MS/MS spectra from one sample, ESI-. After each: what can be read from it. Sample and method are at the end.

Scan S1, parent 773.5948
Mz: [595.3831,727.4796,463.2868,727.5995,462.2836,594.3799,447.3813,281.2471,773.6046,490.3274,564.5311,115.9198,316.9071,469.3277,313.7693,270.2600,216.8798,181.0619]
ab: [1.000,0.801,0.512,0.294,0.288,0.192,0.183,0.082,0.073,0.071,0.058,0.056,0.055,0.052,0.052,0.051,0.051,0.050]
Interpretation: Composition C43H82NO10-; not identified further. The selected precursor is its M+1 isotope peak. The spectrum may be mixed. Retention 7.7 min. Energy setting: 35.

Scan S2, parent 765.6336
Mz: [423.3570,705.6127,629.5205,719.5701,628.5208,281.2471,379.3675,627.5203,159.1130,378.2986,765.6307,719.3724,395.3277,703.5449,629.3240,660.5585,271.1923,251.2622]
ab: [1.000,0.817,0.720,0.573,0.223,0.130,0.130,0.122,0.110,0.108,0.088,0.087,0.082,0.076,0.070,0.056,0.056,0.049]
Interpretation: Precursor loses C2H4O2 to 705.6127. Retention 7.6 min. Energy setting: 35.

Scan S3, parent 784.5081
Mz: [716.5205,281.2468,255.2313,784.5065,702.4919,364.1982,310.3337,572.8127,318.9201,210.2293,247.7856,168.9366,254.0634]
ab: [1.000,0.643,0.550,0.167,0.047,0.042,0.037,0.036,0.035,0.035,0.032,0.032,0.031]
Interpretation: A weak lead: PE 34:1, C39H76NO8P, [M-H+HCOONa]-. Another ion of the same compound would help confirm this. (p = 0.55). Retention 7.6 min. Energy setting: 35.
Peaks: 255.2313 C16H31O2-; 281.2468 C18H33O2-; 716.5205 C39H75NO8P- (CHNaO2 lost); 784.5065 precursor

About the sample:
Organism: Homo sapiens
Mass spectrometer: Obitrap ID-X Tribrid
Study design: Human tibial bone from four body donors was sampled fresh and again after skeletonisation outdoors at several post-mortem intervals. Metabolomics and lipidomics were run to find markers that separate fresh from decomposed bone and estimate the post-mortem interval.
Sample metadata: method: HILIC, negative ESI, metabolomics; material: tibial bone; clinical group: deceased body donor; decomposition stage: Skeletonised; time: 872 days post-mortem
Data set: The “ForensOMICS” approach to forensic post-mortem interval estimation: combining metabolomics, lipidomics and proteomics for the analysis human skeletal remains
